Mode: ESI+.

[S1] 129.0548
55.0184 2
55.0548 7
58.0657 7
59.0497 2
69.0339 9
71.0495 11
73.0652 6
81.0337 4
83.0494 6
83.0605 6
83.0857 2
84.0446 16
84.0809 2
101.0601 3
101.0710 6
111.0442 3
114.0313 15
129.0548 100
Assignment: Losses from the precursor: CO to 101.0601, CH2O2 to 83.0494, C2H4O2 to 69.0339, C2H2O3 to 55.0548. Small ions: 101.0601 C5H9O2+, 84.0446 C4H6NO+, 83.0605 C4H7N2+, 83.0494 C5H7O+, 81.0337 C5H5O+, 73.0652 C4H9O+, 71.0495 C4H7O+, 69.0339 C4H5O+, 59.0497 C3H7O+, 55.0548 C4H7+, 55.0184 C3H3O+. Commonly read as 84.0446 (glutamate or glutamine fragment), though other structures fit. No formula scored well. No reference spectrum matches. Retention 0.5 min.

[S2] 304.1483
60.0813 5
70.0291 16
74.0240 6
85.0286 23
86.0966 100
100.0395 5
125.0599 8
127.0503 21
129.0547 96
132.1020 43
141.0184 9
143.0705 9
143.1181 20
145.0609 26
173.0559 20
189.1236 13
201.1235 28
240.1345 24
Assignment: Small ions: 100.0395 C4H6NO2+, 86.0966 C5H12N+, 85.0286 C4H5O2+, 74.0240 C2H4NO2+, 70.0291 C3H4NO+. Commonly read as 86.0966 (leucine or isoleucine immonium), 85.0286 (the acylcarnitine marker), though other structures fit. No formula scored well. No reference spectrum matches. Retention 0.6 min.

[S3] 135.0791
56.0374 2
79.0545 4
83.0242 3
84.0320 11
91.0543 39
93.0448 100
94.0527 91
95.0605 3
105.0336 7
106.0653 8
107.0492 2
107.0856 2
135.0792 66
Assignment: Small ions: 106.0653 C7H8N+, 93.0448 C5H5N2+, 91.0543 C7H7+. Commonly read as 91.0543 (benzyl or tropylium), though other structures fit. No formula scored well. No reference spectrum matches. Retention 0.4 min.

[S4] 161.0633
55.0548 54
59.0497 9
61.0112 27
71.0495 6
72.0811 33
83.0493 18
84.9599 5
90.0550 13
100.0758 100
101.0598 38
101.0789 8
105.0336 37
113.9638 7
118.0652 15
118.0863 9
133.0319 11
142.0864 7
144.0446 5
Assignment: Composition C7H13O2S+; not identified further. This ion alone may not settle the call. Some main peaks are unassigned, so the spectrum may be mixed. Retention 0.7 min.

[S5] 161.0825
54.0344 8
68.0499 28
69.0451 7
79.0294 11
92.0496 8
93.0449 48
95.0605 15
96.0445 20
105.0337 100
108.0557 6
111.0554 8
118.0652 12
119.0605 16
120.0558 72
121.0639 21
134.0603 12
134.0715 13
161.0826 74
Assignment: Ion formula probably C8H9N4+. (p = 0.78). Retention 0.2 min.
Fragment ions: 161.0826: C8H9N4+ precursor; 134.0715: C7H8N3+ (loss of HCN); 121.0639: C6H7N3+•; 120.0558: C6H6N3+ (loss of C2H3N); 119.0605: C7H7N2+ (loss of CH2N2); 108.0557: C5H6N3+ (loss of C3H3N); 95.0605: C5H7N2+ (loss of C3H2N2); 93.0449: C5H5N2+ (loss of C3H4N2); 92.0496: C6H6N+ (loss of C2H3N3); 79.0294: C4H3N2+ (loss of C4H6N2); 69.0451: C3H5N2+ (loss of C5H4N2); 68.0499: C4H6N+ (loss of C4H3N3); 54.0344: C3H4N+ (loss of C5H5N3)

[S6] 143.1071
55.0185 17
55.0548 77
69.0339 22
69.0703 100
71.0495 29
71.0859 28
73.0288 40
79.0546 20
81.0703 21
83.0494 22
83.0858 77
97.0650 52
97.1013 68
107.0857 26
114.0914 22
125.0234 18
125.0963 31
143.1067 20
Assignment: C8H15O2+; most likely C8H14O2 as [M+H]+. No structure assigned. (p = 0.80). Retention 0.2 min.
Chance of each structure for C8H14O2 [M+H]+: CCCC1CCCC(=O)O1: 0.10; none of these: 0.90
Fragment ions: 143.1067: C8H15O2+ precursor; 125.0963: C8H13O+ (loss of H2O); 107.0857: C8H11+ (loss of 2 H2O); 97.1013: C7H13+ (loss of CH2O2); 97.0650: C6H9O+ (loss of C2H6O); 83.0858: C6H11+ (loss of C2H4O2); 83.0494: C5H7O+ (loss of C3H8O); 81.0703: C6H9+ (loss of C2H6O2); 79.0546: C6H7+ (loss of C2H8O2); 73.0288: C3H5O2+ (loss of C5H10); 71.0859: C5H11+ (loss of C3H4O2); 71.0495: C4H7O+ (loss of C4H8O); 69.0703: C5H9+ (loss of C3H6O2); 69.0339: C4H5O+ (loss of C4H10O); 55.0548: C4H7+ (loss of C4H8O2); 55.0185: C3H3O+ (loss of C5H12O)

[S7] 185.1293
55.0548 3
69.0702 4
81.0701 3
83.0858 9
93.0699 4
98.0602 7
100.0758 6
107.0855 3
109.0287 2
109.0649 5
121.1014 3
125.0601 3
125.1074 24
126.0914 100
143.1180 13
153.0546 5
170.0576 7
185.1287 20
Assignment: C9H17N2O2+; most likely C9H16N2O2 as [M+H]+. No structure assigned. (p = 0.81). Retention 0.4 min.
Chance of each structure for C9H16N2O2 [M+H]+: N-[3-(2-oxopyrrolidin-1-yl)propyl]acetamide, CC(=O)NCCCN1CCCC1=O: 0.36; none of these: 0.64
Fragment ions: 185.1287: C9H17N2O2+ precursor; 143.1180: C7H15N2O+ (loss of C2H2O); 126.0914: C7H12NO+ (loss of C2H5NO); 125.1074: C7H13N2+ (loss of C2H4O2); 109.0649: C7H9O+ (loss of C2H8N2O); 100.0758: C5H10NO+ (loss of C4H7NO); 98.0602: C5H8NO+ (loss of C4H9NO); 83.0858: C6H11+ (loss of C3H6N2O2)

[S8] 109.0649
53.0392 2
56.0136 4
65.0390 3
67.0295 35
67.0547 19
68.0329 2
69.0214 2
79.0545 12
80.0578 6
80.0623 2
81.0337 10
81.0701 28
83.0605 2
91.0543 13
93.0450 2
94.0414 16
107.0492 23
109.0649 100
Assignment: C7H9O+; most likely C7H8O as [M+H]+. No structure assigned. (p = 0.97). Retention 0.4 min.
Chance of each structure for C7H8O [M+H]+: Benzyl alcohol, OCc1ccccc1: 0.06; p-cresol, Cc1ccc(O)cc1: 0.04; O-Cresol, Cc1ccccc1O: 0.04; none of these: 0.86
Fragment ions: 109.0649: C7H9O+ precursor; 94.0414: C6H6O+•; 91.0543: C7H7+ (loss of H2O); 81.0701: C6H9+ (loss of CO); 81.0337: C5H5O+ (loss of C2H4); 79.0545: C6H7+ (loss of CH2O); 67.0547: C5H7+ (loss of C2H2O); 65.0390: C5H5+ (loss of C2H4O); 53.0392: C4H5+ (loss of C3H4O)

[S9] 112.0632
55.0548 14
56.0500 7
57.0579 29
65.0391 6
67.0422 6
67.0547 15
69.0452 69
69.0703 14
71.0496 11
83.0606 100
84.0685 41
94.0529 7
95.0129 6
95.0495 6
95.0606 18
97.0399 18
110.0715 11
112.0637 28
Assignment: Losses from the precursor: CO to 84.0685. Small ions: 97.0399 C4H5N2O+, 95.0606 C5H7N2+, 83.0606 C4H7N2+, 71.0496 C4H7O+, 69.0452 C3H5N2+, 67.0547 C5H7+, 65.0391 C5H5+, 56.0500 C3H6N+, 55.0548 C4H7+. No formula scored well. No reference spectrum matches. Retention 0.3 min.

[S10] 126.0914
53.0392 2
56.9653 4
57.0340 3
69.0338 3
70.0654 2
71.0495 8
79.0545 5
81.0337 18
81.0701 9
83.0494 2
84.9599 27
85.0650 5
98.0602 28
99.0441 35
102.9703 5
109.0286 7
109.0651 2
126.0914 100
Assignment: Composition C7H12NO+; not identified further. Possibly formed in the source. Retention 0.7 min.

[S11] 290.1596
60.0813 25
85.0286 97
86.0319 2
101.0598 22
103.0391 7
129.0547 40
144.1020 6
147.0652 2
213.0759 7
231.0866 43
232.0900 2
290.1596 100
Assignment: Tentatively the lipid CAR 6:1;O2 (C13H23NO6, [M+H]+). (p = 0.76). Retention 0.8 min.
Fragment ions: 290.1596: C13H24NO6+ precursor; 231.0866: C10H15O6+ (loss of C3H9N); 213.0759: C10H13O5+ (loss of C3H11NO); 144.1020: C7H14NO2+ (loss of C6H10O4); 129.0547: C6H9O3+ (loss of C7H15NO3); 103.0391: C4H7O3+ (loss of C9H17NO3); 101.0598: C5H9O2+ (loss of C8H15NO4); 85.0286: C4H5O2+; 60.0813: C3H10N+

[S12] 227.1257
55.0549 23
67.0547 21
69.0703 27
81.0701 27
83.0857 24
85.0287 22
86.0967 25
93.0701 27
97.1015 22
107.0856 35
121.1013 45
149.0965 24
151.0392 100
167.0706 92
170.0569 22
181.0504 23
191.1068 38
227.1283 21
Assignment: Small ions: 97.1015 C7H13+, 86.0967 C5H12N+, 83.0857 C6H11+, 69.0703 C5H9+, 55.0549 C4H7+. Commonly read as 86.0967 (leucine or isoleucine immonium), though other structures fit. No formula scored well. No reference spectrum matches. Retention 0.3 min.

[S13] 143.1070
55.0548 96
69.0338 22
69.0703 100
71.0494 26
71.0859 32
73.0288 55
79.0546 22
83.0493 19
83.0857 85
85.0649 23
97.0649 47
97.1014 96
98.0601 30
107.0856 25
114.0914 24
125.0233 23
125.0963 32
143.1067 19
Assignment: C8H15O2+; most likely C8H14O2 as [M+H]+. No structure assigned. (p = 0.80). Retention 0.5 min.
Chance of each structure for C8H14O2 [M+H]+: CCCC1CCCC(=O)O1: 0.10; none of these: 0.90
Fragment ions: 143.1067: C8H15O2+ precursor; 125.0963: C8H13O+ (loss of H2O); 107.0856: C8H11+ (loss of 2 H2O); 97.1014: C7H13+ (loss of CH2O2); 97.0649: C6H9O+ (loss of C2H6O); 85.0649: C5H9O+ (loss of C3H6O); 83.0857: C6H11+ (loss of C2H4O2); 83.0493: C5H7O+ (loss of C3H8O); 79.0546: C6H7+ (loss of C2H8O2); 73.0288: C3H5O2+ (loss of C5H10); 71.0859: C5H11+ (loss of C3H4O2); 71.0494: C4H7O+ (loss of C4H8O); 69.0703: C5H9+ (loss of C3H6O2); 69.0338: C4H5O+ (loss of C4H10O); 55.0548: C4H7+ (loss of C4H8O2)

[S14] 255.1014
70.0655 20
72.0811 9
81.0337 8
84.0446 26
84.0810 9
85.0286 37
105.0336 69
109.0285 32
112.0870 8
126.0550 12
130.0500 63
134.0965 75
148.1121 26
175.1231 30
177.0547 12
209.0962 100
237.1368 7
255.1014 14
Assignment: Losses from the precursor: CH2O2 to 209.0962, C6H6 to 177.0547. Small ions: 148.1121 C10H14N+, 134.0965 C9H12N+, 85.0286 C4H5O2+, 84.0810 C5H10N+, 84.0446 C4H6NO+, 81.0337 C5H5O+, 72.0811 C4H10N+, 70.0655 C4H8N+. Commonly read as 84.0446 (glutamate or glutamine fragment), 70.0655 (proline immonium), though other structures fit. No formula scored well. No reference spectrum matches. Retention 0.6 min.

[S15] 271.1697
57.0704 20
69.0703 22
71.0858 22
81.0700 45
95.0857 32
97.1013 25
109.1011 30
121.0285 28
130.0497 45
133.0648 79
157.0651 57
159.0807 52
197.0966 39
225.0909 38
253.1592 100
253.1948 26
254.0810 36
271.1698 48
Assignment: Ion formula probably C18H23O2+. (p = 0.79). Retention 0.5 min.
Fragment ions: 271.1698: C18H23O2+ precursor; 253.1592: C18H21O+ (loss of H2O); 197.0966: C14H13O+ (loss of C4H10O); 159.0807: C11H11O+ (loss of C7H12O); 157.0651: C11H9O+ (loss of C7H14O); 133.0648: C9H9O+ (loss of C9H14O); 121.0285: C7H5O2+ (loss of C11H18); 109.1011: C8H13+ (loss of C10H10O2); 97.1013: C7H13+ (loss of C11H10O2); 95.0857: C7H11+ (loss of C11H12O2); 81.0700: C6H9+ (loss of C12H14O2); 71.0858: C5H11+; 69.0703: C5H9+; 57.0704: C4H9+

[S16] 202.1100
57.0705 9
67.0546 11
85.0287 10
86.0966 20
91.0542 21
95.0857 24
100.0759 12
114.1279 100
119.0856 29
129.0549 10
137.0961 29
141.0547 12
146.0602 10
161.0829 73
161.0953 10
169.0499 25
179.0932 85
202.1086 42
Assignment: Composition C10H12N5+; not identified further. This scan alone may not settle the call. Retention 0.4 min.

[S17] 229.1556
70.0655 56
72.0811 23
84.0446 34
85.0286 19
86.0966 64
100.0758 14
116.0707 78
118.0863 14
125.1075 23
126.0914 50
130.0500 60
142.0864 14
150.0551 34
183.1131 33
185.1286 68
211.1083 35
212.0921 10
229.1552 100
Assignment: C11H21N2O3+; most likely C11H20N2O3 as [M+H]+. No structure assigned. Class: Carboxylic acids and derivatives. This scan alone may not settle the call. (p = 0.83). Retention 0.7 min.
Fragment ions: 229.1552: C11H21N2O3+ precursor; 185.1286: C9H17N2O2+ (loss of C2H4O); 183.1131: C9H15N2O2+ (loss of C2H6O); 142.0864: C7H12NO2+ (loss of C4H9NO); 130.0500: C5H8NO3+ (loss of C6H13N); 126.0914: C7H12NO+ (loss of C4H9NO2); 125.1075: C7H13N2+ (loss of C4H8O3); 118.0863: C5H12NO2+ (loss of C6H9NO); 116.0707: C5H10NO2+ (loss of C6H11NO); 100.0758: C5H10NO+ (loss of C6H11NO2); 86.0966: C5H12N+ (loss of C6H9NO3); 85.0286: C4H5O2+ (loss of C7H16N2O); 84.0446: C4H6NO+ (loss of C7H15NO2); 72.0811: C4H10N+ (loss of C7H11NO3); 70.0655: C4H8N+ (loss of C7H13NO3)

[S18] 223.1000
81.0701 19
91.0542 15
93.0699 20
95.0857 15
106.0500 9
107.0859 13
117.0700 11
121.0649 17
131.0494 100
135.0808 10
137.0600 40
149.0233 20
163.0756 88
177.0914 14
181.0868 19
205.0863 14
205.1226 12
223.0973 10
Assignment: Small ions: 117.0700 C9H9+, 107.0859 C8H11+, 95.0857 C7H11+, 93.0699 C7H9+, 91.0542 C7H7+, 81.0701 C6H9+. No formula scored well. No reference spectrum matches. Retention 0.3 min.

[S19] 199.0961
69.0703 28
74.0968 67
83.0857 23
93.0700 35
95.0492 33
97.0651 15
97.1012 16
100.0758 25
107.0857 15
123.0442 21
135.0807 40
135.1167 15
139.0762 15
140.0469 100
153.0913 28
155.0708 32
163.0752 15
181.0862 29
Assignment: C10H15O4+; most likely C10H14O4 as [M+H]+. No structure assigned. (p = 0.80). Retention 0.4 min.
Fragment ions: 181.0862: C10H13O3+ (loss of H2O); 163.0752: C10H11O2+ (loss of 2 H2O); 155.0708: C8H11O3+ (loss of C2H4O); 153.0913: C9H13O2+ (loss of CH2O2); 140.0469: C7H8O3+•; 139.0762: C8H11O2+ (loss of C2H4O2); 135.0807: C9H11O+ (loss of CH2O2 + H2O); 123.0442: C7H7O2+ (loss of C3H8O2); 107.0857: C8H11+ (loss of C2H4O4); 97.1012: C7H13+ (loss of C3H2O4); 97.0651: C6H9O+ (loss of C4H6O3); 95.0492: C6H7O+ (loss of C4H8O3); 93.0700: C7H9+ (loss of C3H6O4); 83.0857: C6H11+ (loss of C4H4O4); 69.0703: C5H9+ (loss of C5H6O4)

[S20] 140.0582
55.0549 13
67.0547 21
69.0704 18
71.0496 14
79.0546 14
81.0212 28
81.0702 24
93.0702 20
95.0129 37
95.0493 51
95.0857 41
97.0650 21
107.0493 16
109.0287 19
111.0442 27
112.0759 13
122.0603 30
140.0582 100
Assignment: Small ions: 111.0442 C6H7O2+, 109.0287 C6H5O2+, 95.0493 C6H7O+, 95.0129 C5H3O2+, 79.0546 C6H7+, 71.0496 C4H7O+, 67.0547 C5H7+. No formula scored well. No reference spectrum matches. Retention 0.2 min.

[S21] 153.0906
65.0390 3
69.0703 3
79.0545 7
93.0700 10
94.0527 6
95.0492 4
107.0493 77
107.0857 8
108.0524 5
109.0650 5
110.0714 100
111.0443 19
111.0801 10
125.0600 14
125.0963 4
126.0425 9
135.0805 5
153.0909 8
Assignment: Composition C9H13O2+; not identified further. (p = 0.92). Retention 0.3 min.
Fragment ions: 153.0909: C9H13O2+ precursor; 135.0805: C9H11O+ (loss of H2O); 125.0600: C7H9O2+ (loss of C2H4); 111.0801: C7H11O+ (loss of C2H2O); 111.0443: C6H7O2+ (loss of C3H6); 109.0650: C7H9O+ (loss of C2H4O); 107.0857: C8H11+ (loss of CH2O2); 107.0493: C7H7O+ (loss of C2H6O); 95.0492: C6H7O+ (loss of C3H6O); 93.0700: C7H9+ (loss of C2H4O2); 79.0545: C6H7+ (loss of C3H6O2)

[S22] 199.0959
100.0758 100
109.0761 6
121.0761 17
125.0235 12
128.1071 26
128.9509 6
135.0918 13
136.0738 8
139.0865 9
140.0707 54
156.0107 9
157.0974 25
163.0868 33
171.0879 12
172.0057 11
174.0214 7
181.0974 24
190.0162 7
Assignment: Composition C10H15O4+; not identified further. This scan alone may not settle the call. Some main peaks are unassigned, so the spectrum may be mixed. Retention 0.5 min.

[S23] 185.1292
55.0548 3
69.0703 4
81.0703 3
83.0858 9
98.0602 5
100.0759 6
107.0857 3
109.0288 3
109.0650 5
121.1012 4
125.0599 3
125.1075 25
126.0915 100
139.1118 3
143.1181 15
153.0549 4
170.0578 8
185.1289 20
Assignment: C9H17N2O2+; most likely C9H16N2O2 as [M+H]+. No structure assigned. (p = 0.81). Retention 0.2 min.
Chance of each structure for C9H16N2O2 [M+H]+: N-[3-(2-oxopyrrolidin-1-yl)propyl]acetamide, CC(=O)NCCCN1CCCC1=O: 0.36; none of these: 0.64
Fragment ions: 185.1289: C9H17N2O2+ precursor; 143.1181: C7H15N2O+ (loss of C2H2O); 126.0915: C7H12NO+ (loss of C2H5NO); 125.1075: C7H13N2+ (loss of C2H4O2); 109.0650: C7H9O+ (loss of C2H8N2O); 100.0759: C5H10NO+ (loss of C4H7NO); 98.0602: C5H8NO+ (loss of C4H9NO); 83.0858: C6H11+ (loss of C3H6N2O2); 69.0703: C5H9+ (loss of C4H8N2O2)

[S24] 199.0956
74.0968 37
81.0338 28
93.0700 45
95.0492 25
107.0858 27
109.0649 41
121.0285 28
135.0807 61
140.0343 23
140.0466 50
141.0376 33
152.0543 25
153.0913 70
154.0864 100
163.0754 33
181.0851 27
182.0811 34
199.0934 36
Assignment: C10H15O4+; most likely C10H14O4 as [M+H]+. No structure assigned. This scan alone may not settle the call. (p = 0.89). Retention 0.7 min.
Fragment ions: 181.0851: C10H13O3+ (loss of H2O); 163.0754: C10H11O2+ (loss of 2 H2O); 153.0913: C9H13O2+ (loss of CH2O2); 140.0466: C7H8O3+•; 135.0807: C9H11O+ (loss of CH2O2 + H2O); 121.0285: C7H5O2+ (loss of C3H10O2); 109.0649: C7H9O+ (loss of C3H6O3); 107.0858: C8H11+ (loss of C2H4O4); 95.0492: C6H7O+ (loss of C4H8O3); 93.0700: C7H9+ (loss of C3H6O4); 81.0338: C5H5O+ (loss of C5H10O3)

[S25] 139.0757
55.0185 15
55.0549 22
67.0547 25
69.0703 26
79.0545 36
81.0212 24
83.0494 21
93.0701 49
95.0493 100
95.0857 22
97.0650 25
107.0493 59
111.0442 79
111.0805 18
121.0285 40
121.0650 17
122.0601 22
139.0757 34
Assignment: C8H11O2+; most likely C8H10O2 as [M+H]+. No structure assigned. (p = 0.89). Retention 0.3 min.
Fragment ions: 139.0757: C8H11O2+ precursor; 121.0650: C8H9O+ (loss of H2O); 111.0805: C7H11O+ (loss of CO); 111.0442: C6H7O2+ (loss of C2H4); 107.0493: C7H7O+ (loss of CH4O); 97.0650: C6H9O+ (loss of C2H2O); 95.0857: C7H11+ (loss of CO2); 95.0493: C6H7O+ (loss of C2H4O); 93.0701: C7H9+ (loss of CH2O2); 83.0494: C5H7O+ (loss of C3H4O); 79.0545: C6H7+ (loss of C2H4O2); 69.0703: C5H9+ (loss of C3H2O2); 67.0547: C5H7+ (loss of C3H4O2); 55.0549: C4H7+ (loss of C4H4O2); 55.0185: C3H3O+ (loss of C5H8O)

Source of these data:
Species: Homo sapiens
MS platform: Q Exactive
Clinical group: healthy
Material: urine
Method: C18 positive ESI, Q Exactive
Extract: methanol
Study: Amerindians UrbanizationGradient
Keywords: feces, urine, skin, urban
Accession: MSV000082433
